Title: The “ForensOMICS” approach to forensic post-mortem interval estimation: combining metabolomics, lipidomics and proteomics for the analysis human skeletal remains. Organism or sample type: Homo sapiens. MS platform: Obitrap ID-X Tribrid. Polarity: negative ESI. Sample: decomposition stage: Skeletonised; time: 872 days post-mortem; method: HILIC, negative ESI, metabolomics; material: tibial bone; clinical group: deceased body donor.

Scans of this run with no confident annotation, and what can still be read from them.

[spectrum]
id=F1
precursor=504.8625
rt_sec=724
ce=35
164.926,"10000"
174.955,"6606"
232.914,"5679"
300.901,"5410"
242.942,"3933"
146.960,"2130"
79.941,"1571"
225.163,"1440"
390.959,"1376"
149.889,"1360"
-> Likely inorganic or metal-containing ion.

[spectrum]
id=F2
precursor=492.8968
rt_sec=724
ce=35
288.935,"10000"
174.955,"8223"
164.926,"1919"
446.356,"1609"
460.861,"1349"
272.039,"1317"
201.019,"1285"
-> Likely inorganic or metal-containing ion. The spectrum may be mixed.

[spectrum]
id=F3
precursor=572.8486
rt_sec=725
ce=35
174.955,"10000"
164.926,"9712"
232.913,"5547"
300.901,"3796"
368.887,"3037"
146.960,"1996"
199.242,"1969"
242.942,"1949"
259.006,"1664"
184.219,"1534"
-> Likely inorganic or metal-containing ion.

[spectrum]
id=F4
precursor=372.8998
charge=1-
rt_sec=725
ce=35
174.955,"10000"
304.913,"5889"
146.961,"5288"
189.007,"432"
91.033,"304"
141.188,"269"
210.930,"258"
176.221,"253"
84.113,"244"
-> Likely inorganic or metal-containing ion.

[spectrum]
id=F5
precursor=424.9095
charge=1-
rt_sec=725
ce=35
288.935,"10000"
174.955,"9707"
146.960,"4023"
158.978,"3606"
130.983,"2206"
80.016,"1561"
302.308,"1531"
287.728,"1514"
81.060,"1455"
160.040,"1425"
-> Likely inorganic or metal-containing ion.

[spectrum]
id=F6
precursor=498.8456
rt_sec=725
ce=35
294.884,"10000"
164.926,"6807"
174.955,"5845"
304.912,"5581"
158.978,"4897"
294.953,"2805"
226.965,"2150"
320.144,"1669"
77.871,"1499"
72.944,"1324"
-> Likely inorganic or metal-containing ion.

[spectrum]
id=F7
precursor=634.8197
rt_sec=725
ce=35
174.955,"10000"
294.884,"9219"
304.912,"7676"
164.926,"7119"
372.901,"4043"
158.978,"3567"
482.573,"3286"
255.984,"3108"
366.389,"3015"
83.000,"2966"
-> Likely inorganic or metal-containing ion.

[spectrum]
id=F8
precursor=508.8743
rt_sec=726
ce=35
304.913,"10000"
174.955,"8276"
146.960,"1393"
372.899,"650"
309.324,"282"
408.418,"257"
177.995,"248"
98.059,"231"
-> Likely inorganic or metal-containing ion.
